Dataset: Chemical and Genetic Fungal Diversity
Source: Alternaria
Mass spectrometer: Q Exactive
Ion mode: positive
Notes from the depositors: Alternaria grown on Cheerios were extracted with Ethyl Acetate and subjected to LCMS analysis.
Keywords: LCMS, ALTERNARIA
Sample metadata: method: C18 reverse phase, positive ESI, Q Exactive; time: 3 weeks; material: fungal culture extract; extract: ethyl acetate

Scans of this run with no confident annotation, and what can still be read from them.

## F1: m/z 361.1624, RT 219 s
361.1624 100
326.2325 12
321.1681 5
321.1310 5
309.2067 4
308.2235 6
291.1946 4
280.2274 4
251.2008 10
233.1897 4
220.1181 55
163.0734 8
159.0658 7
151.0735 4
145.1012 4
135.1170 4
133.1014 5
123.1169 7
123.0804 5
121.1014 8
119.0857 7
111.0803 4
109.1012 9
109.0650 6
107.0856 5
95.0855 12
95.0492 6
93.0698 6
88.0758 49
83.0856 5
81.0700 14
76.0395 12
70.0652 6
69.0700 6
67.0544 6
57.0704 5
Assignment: By mass alone: 145.1012 C11H13+, 135.1170 C10H15+, 133.1014 C10H13+, 123.1169 C9H15+, 123.0804 C8H11O+, 119.0857 C9H11+, 111.0803 C7H11O+, 109.1012 C8H13+, 109.0650 C7H9O+, 107.0856 C8H11+, 95.0855 C7H11+, 95.0492 C6H7O+, 93.0698 C7H9+, 88.0758 C4H10NO+, 83.0856 C6H11+, 81.0700 C6H9+, 76.0395 C2H6NO2+, 70.0652 C4H8N+, 69.0700 C5H9+, 67.0544 C5H7+, 57.0704 C4H9+. No formula scored well. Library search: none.

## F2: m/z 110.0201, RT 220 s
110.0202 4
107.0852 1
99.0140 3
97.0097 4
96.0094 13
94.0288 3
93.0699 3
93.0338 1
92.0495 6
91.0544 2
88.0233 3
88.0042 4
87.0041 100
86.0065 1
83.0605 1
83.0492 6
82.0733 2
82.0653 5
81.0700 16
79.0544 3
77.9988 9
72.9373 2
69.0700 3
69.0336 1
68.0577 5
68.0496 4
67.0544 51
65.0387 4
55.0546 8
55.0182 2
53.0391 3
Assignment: No formula scored well. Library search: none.

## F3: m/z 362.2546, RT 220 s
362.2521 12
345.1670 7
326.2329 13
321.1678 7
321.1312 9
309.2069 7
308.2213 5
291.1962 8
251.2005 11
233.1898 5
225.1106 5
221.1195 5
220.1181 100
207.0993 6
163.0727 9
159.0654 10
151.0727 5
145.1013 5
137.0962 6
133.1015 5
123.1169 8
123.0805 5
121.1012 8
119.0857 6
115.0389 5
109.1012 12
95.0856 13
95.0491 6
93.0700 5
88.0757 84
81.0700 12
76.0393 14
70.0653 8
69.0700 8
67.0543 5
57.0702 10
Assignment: Ion C18H36NO6+, likely [M+H]+ of C18H35NO6; structure open. (p = 0.77).
Fragment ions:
  57.0702 = C4H9+
  67.0543 = C5H7+
  69.0700 = C5H9+
  70.0653 = C4H8N+
  76.0393 = C2H6NO2+
  81.0700 = C6H9+
  88.0757 = C4H10NO+
  93.0700 = C7H9+
  95.0491 = C6H7O+
  95.0856 = C7H11+
  109.1012 = C8H13+
  115.0389 = C5H7O3+
  119.0857 = C9H11+
  123.0805 = C8H11O+
  123.1169 = C9H15+
  133.1015 = C10H13+
  137.0962 = C9H13O+
  145.1013 = C11H13+
  159.0654 = C7H11O4+
  220.1181 = C9H18NO5+ loss of C9H18O
  233.1898 = C16H25O+ loss of C2H11NO5
  251.2005 = C16H27O2+ loss of C2H9NO4
  291.1962 = C18H27O3+ loss of H9NO3
  308.2213 = C18H30NO3+ loss of 3 H2O
  309.2069 = C18H29O4+ loss of 2 H2O + NH3
  326.2329 = C18H32NO4+ loss of 2 H2O
  362.2521 = precursor

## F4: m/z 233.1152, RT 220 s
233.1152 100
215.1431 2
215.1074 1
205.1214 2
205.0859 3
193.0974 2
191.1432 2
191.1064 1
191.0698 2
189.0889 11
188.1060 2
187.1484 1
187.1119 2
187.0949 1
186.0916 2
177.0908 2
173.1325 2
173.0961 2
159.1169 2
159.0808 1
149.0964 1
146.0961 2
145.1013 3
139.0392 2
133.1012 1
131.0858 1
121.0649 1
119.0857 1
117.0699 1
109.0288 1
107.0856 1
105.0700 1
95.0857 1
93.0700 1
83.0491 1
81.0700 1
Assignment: Tentative composition C12H18NaO3+. (p = 0.81).
Fragment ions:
  81.0700 = C6H9+ loss of C6H9NaO3
  83.0491 = C5H7O+ loss of C7H11NaO2
  93.0700 = C7H9+ loss of C5H9NaO3
  95.0857 = C7H11+ loss of C5H7NaO3
  105.0700 = C8H9+ loss of C4H9NaO3
  107.0856 = C8H11+ loss of C4H7NaO3
  109.0288 = C6H5O2+ loss of C6H13NaO
  117.0699 = C9H9+ loss of C3H9NaO3
  119.0857 = C9H11+ loss of C3H7NaO3
  121.0649 = C8H9O+ loss of C4H9NaO2
  131.0858 = C10H11+ loss of C2H7NaO3
  133.1012 = C10H13+ loss of C2H5NaO3
  139.0392 = C7H7O3+ loss of C5H11Na
  145.1013 = C11H13+ loss of CH5NaO3
  149.0964 = C10H13O+ loss of C2H5NaO2
  159.0808 = C11H11O+ loss of CH7NaO2
  159.1169 = C12H15+ loss of H3NaO3
  173.0961 = C12H13O+ loss of H5NaO2
  177.0908 = C11H13O2+ loss of CH5NaO
  189.0889 = C10H14NaO2+ loss of C2H4O
  191.1064 = C12H15O2+ loss of H3NaO
  233.1152 = precursor

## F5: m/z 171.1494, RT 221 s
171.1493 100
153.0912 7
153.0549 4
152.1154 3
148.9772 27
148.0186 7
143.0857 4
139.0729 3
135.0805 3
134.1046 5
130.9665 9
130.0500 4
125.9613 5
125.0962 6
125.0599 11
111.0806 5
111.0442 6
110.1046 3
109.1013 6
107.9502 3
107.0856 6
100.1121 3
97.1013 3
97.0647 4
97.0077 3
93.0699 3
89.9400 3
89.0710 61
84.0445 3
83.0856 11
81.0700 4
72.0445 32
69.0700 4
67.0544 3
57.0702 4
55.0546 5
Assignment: Ion C9H19N2O+, likely [M+H]+ of C9H18N2O; structure open. (p = 0.86).
Fragment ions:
  55.0546 = C4H7+ loss of C5H12N2O
  57.0702 = C4H9+ loss of C5H10N2O
  67.0544 = C5H7+ loss of C4H12N2O
  69.0700 = C5H9+ loss of C4H10N2O
  72.0445 = C3H6NO+ loss of C6H13N
  81.0700 = C6H9+ loss of C3H10N2O
  83.0856 = C6H11+ loss of C3H8N2O
  84.0445 = C4H6NO+ loss of C5H13N
  89.0710 = C3H9N2O+ loss of C6H10
  93.0699 = C7H9+ loss of C2H10N2O
  97.0647 = C6H9O+ loss of C3H10N2
  97.1013 = C7H13+ loss of C2H6N2O
  100.1121 = C6H14N+ loss of C3H5NO
  107.0856 = C8H11+ loss of CH8N2O
  109.1013 = C8H13+ loss of CH6N2O
  111.0806 = C7H11O+ loss of C2H8N2
  125.0962 = C8H13O+ loss of CH6N2
  171.1493 = precursor

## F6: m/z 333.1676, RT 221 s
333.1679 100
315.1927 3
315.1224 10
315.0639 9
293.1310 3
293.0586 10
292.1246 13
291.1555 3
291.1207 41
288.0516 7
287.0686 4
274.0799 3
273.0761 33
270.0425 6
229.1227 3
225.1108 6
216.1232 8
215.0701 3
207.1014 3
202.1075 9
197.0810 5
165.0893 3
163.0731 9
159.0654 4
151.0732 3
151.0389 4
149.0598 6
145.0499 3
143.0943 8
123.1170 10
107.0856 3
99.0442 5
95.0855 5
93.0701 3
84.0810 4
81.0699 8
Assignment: Mass differences fit C3H6 to 291.1207. By mass alone: 159.0654 C7H11O4+, 145.0499 C6H9O4+, 123.1170 C9H15+, 107.0856 C8H11+, 99.0442 C5H7O2+, 95.0855 C7H11+, 93.0701 C7H9+, 84.0810 C5H10N+, 81.0699 C6H9+. No formula scored well. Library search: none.

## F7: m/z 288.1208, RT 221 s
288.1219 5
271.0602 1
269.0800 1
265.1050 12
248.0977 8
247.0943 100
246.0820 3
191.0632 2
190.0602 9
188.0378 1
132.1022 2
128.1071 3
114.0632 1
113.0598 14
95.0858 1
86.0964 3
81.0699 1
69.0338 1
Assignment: Tentative composition C14H19NNaO4+. Another ion of the same compound would help confirm this. (p = 0.60).
Fragment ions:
  113.0598 = C6H9O2+ loss of C8H10NNaO2
  247.0943 = C12H16NaO4+ loss of C2H3N
  288.1219 = precursor

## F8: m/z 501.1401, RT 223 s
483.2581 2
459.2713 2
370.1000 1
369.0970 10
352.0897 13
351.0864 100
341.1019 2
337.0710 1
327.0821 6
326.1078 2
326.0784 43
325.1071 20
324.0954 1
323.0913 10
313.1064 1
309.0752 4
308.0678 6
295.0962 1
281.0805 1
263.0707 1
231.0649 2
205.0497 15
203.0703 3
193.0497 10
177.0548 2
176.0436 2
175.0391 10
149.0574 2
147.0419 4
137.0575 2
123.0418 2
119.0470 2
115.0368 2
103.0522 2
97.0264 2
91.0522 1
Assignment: Ion C25H25O11+, likely [M+H]+ of C25H24O11; structure open. (p = 0.75).
Fragment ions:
  175.0391 = C10H7O3+
  193.0497 = C10H9O4+
  205.0497 = C11H9O4+
  323.0913 = C19H15O5+ loss of C6H10O6
  325.1071 = C19H17O5+ loss of C6H8O6
  326.0784 = C18H14O6+•
  351.0864 = C20H15O6+ loss of C5H10O5
  369.0970 = C20H17O7+ loss of C5H8O4

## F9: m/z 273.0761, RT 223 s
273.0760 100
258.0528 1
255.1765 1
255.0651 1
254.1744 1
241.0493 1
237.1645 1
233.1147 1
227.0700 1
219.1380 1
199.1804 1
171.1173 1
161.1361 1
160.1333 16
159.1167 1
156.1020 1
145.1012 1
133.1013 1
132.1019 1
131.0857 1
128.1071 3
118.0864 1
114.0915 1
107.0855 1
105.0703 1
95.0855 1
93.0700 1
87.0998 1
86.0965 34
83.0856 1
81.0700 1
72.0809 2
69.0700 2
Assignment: By mass alone: 128.1071 C7H14NO+, 86.0965 C5H12N+, 72.0809 C4H10N+. No formula scored well. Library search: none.

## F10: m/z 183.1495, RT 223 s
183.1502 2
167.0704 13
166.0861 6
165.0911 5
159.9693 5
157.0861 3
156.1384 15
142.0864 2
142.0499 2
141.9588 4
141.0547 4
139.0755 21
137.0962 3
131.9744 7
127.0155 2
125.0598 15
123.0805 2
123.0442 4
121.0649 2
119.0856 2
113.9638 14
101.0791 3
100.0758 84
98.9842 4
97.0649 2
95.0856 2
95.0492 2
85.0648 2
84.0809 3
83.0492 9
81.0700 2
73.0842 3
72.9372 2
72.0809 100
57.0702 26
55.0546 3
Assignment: Tentative composition C10H19N2O+. Another ion of the same compound would help confirm this. (p = 0.83).
Fragment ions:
  57.0702 = C4H9+ loss of C6H10N2O
  72.0809 = C4H10N+ loss of C6H9NO
  83.0492 = C5H7O+ loss of C5H12N2
  100.0758 = C5H10NO+ loss of C5H9N
  156.1384 = C9H18NO+ loss of HCN
  183.1502 = precursor

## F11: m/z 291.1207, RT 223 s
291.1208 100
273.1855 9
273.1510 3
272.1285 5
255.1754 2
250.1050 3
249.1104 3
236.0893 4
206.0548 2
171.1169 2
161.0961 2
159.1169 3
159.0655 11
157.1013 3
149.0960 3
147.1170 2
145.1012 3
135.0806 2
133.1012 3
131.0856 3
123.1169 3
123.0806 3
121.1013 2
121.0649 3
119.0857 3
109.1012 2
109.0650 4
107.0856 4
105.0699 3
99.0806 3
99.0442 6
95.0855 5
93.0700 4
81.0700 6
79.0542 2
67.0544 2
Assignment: Tentative composition C14H20NaO5+. A better scan would help confirm this. (p = 0.77).
Fragment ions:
  67.0544 = C5H7+
  79.0542 = C6H7+
  81.0700 = C6H9+
  93.0700 = C7H9+ loss of C7H11NaO5
  95.0855 = C7H11+ loss of C7H9NaO5
  99.0442 = C5H7O2+ loss of C9H13NaO3
  99.0806 = C6H11O+ loss of C8H9NaO4
  105.0699 = C8H9+ loss of C6H11NaO5
  107.0856 = C8H11+ loss of C6H9NaO5
  109.0650 = C7H9O+ loss of C7H11NaO4
  109.1012 = C8H13+ loss of C6H7NaO5
  119.0857 = C9H11+ loss of C5H9NaO5
  121.0649 = C8H9O+ loss of C6H11NaO4
  123.0806 = C8H11O+ loss of C6H9NaO4
  123.1169 = C9H15+ loss of C5H5NaO5
  131.0856 = C10H11+ loss of C4H9NaO5
  133.1012 = C10H13+ loss of C4H7NaO5
  135.0806 = C9H11O+ loss of C5H9NaO4
  145.1012 = C11H13+ loss of C3H7NaO5
  147.1170 = C11H15+ loss of C3H5NaO5
  149.0960 = C10H13O+ loss of C4H7NaO4
  157.1013 = C12H13+ loss of C2H7NaO5
  159.0655 = C7H11O4+ loss of C7H9NaO
  159.1169 = C12H15+ loss of C2H5NaO5
  161.0961 = C11H13O+ loss of C3H7NaO4
  171.1169 = C13H15+ loss of CH5NaO5
  206.0548 = C9H11NaO4+•
  249.1104 = C12H18NaO4+ loss of C2H2O
  291.1208 = precursor

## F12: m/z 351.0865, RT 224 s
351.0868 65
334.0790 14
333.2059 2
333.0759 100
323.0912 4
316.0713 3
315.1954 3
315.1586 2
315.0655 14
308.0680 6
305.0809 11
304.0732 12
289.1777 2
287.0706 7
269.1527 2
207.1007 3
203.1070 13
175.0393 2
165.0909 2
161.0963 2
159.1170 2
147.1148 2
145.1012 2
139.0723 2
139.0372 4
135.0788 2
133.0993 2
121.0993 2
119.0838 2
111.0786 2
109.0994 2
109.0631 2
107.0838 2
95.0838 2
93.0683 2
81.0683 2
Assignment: Ion C20H15O6+, likely [M+H]+ of C20H14O6; structure open. (p = 0.84).
Candidates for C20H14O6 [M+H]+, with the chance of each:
  4,7,8,9,10-pentahydroxy-8,9-dihydro-7H-perylen-3-one, O=C1C=Cc2c3ccc(O)c4c3c(c3ccc(O)c1c23)C(O)C(O)C4O 0.23
  Stemphyltoxin II, O=C1CCC2(O)c3c(ccc(O)c31)-c1ccc(O)c3c1C2C1OC1C3=O 0.20
  Alteichin, O=C1CC(O)C2c3c(ccc(O)c31)-c1ccc(O)c3c1C2(O)C=CC3=O 0.16
  something else 0.41
Fragment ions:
  287.0706 = C19H11O3+ loss of CH2O2 + H2O
  304.0732 = C19H12O4+•
  305.0809 = C19H13O4+ loss of CH2O2
  315.0655 = C20H11O4+ loss of 2 H2O
  323.0912 = C19H15O5+ loss of CO
  333.0759 = C20H13O5+ loss of H2O
  351.0868 = precursor

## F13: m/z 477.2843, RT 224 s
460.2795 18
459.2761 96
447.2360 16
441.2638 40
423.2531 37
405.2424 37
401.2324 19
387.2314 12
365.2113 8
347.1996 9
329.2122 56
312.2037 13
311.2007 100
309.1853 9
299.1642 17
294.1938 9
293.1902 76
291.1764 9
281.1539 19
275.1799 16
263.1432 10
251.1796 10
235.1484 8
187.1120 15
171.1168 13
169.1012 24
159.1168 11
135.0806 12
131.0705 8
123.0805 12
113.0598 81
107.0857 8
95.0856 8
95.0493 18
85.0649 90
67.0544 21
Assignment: Ion C27H41O7+, likely [M+H]+ of C27H40O7; structure open. (p = 0.79).
Fragment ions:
  67.0544 = C5H7+
  85.0649 = C5H9O+
  95.0493 = C6H7O+
  95.0856 = C7H11+
  107.0857 = C8H11+
  113.0598 = C6H9O2+
  123.0805 = C8H11O+
  131.0705 = C6H11O3+
  135.0806 = C9H11O+
  159.1168 = C12H15+
  169.1012 = C13H13+
  171.1168 = C13H15+
  187.1120 = C13H15O+
  235.1484 = C18H19+
  251.1796 = C19H23+
  299.1642 = C19H23O3+ loss of C8H18O4
  311.2007 = C21H27O2+ loss of C6H14O5
  329.2122 = C21H29O3+ loss of C6H12O4
  347.1996 = C24H27O2+ loss of C3H14O5
  365.2113 = C24H29O3+ loss of C3H12O4
  387.2314 = C27H31O2+ loss of H10O5
  401.2324 = C24H33O5+ loss of C3H8O2
  405.2424 = C27H33O3+ loss of H8O4
  423.2531 = C27H35O4+ loss of 3 H2O
  441.2638 = C27H37O5+ loss of 2 H2O
  459.2761 = C27H39O6+ loss of H2O

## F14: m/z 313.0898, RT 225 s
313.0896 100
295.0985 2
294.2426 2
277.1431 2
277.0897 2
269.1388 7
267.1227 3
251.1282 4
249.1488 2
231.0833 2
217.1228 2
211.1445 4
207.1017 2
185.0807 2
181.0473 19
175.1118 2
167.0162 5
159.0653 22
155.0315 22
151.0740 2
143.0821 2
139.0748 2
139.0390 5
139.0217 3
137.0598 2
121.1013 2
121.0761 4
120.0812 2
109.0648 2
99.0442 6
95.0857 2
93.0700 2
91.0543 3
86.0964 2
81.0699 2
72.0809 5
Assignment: Mass differences fit C5H8O4 to 181.0473. By mass alone: 159.0653 C7H11O4+, 143.0821 C6H11N2O2+, 139.0390 C7H7O3+, 121.0761 C7H9N2+, 120.0812 C8H10N+, 109.0648 C7H9O+, 99.0442 C5H7O2+, 95.0857 C7H11+, 93.0700 C7H9+, 91.0543 C7H7+, 86.0964 C5H12N+, 81.0699 C6H9+, 72.0809 C4H10N+. No formula scored well. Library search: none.

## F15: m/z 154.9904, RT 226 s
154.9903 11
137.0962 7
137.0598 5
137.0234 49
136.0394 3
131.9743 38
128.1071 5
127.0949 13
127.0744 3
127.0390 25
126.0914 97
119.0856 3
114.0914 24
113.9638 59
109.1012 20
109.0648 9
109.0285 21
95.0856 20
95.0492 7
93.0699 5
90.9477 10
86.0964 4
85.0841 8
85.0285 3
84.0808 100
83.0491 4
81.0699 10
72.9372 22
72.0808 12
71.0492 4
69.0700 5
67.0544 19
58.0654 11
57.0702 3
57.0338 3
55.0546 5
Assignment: Probably not a sample metabolite as such: iron adduct ion, FeC4H7N2O+. (p = 0.93)
